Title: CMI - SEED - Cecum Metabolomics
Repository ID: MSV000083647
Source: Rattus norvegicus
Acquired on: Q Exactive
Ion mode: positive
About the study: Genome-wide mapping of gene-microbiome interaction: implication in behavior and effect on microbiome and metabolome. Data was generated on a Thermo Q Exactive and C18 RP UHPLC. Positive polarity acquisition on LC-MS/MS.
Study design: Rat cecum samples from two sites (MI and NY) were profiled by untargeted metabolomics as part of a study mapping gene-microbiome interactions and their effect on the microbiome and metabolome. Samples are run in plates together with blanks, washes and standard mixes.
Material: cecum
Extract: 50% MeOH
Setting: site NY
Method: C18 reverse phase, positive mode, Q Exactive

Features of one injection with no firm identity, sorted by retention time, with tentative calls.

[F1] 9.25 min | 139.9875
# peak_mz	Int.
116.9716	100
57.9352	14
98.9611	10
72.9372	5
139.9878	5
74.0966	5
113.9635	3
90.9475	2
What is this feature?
Likely inorganic or metal-containing ion. This scan alone may not settle the call. (p = 0.78)

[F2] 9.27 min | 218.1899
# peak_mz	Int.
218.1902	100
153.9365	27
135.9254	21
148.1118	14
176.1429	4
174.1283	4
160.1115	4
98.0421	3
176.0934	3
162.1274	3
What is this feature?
Ion formula C15H24N+; adduct and structure open. This scan alone may not settle the call.

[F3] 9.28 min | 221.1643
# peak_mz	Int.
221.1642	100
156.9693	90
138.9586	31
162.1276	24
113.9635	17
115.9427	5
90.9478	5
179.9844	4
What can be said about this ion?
Likely inorganic or metal-containing ion. (p = 0.80)

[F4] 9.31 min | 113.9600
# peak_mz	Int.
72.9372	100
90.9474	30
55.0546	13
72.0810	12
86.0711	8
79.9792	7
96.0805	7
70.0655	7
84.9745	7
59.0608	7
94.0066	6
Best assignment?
Likely inorganic or metal-containing ion. (p = 0.80)

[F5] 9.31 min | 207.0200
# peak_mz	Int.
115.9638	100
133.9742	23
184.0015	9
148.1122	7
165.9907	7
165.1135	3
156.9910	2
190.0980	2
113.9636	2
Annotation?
Likely inorganic or metal-containing ion. This scan alone may not settle the call. (p = 0.78)

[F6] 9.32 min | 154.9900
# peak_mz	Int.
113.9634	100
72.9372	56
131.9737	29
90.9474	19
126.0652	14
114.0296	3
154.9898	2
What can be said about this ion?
Likely inorganic or metal-containing ion. (p = 0.80)

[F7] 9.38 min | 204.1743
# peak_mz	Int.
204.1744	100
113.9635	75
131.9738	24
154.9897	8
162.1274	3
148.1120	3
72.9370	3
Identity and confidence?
Tentative composition C14H22N+. This scan alone may not settle the call.

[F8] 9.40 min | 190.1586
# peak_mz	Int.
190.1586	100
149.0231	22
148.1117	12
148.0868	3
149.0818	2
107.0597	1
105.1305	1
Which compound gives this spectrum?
Ion formula C13H20N+; adduct and structure open.

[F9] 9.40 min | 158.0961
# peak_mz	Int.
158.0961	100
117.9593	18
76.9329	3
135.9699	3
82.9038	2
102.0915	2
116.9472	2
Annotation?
Likely inorganic or metal-containing ion. This scan alone may not settle the call. (p = 0.78)

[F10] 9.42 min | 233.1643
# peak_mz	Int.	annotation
233.1640	100	C14H21N2O+ (precursor)
174.1278	14	C12H16N+ (C2H5NO lost)
148.1115	10	C10H14N+ (C4H7NO lost)
191.0916	7
221.9540	7
158.0923	6
113.8490	6
134.0965	5	C9H12N+ (C5H9NO lost)
What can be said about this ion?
Ion C14H21N2O+, likely [M+H]+ of C14H20N2O; structure open. (p = 0.85).
Candidates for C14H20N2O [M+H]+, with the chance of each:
  1-methyl-5-(6-propan-2-yl-3-pyridinyl)piperidin-2-one, CC(C)c1ccc(C2CCC(=O)N(C)C2)cn1 (0.22)
  N-[(4-phenylpiperidin-4-yl)methyl]acetamide, CC(=O)NCC1(c2ccccc2)CCNCC1 (0.03)
  none of these (0.75)

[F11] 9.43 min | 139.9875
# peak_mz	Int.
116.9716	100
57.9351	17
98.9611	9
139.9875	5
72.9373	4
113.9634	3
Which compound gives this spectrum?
Probably not a sample metabolite as such: nickel adduct ion, NiC4H6N2+. (p = 0.60)

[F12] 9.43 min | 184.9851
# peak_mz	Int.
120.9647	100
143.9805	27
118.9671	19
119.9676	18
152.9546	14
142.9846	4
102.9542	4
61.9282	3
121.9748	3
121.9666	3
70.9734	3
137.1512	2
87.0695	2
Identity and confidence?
Likely inorganic or metal-containing ion. (p = 0.80)

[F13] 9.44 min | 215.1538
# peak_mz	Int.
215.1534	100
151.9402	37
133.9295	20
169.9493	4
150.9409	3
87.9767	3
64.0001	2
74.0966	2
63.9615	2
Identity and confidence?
Ion formula C14H19N2+; adduct and structure open. This ion alone may not settle the call.

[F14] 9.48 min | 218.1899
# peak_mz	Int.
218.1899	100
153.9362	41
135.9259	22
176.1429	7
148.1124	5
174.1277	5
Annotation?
Tentative composition C15H24N+.

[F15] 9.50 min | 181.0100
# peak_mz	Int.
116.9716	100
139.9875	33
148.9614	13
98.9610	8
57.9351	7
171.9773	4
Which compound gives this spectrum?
Likely inorganic or metal-containing ion. (p = 0.80)

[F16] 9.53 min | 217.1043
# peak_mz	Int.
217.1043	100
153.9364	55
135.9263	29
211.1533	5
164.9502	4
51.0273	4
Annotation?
Likely inorganic or metal-containing ion. This scan alone may not settle the call. (p = 0.78)
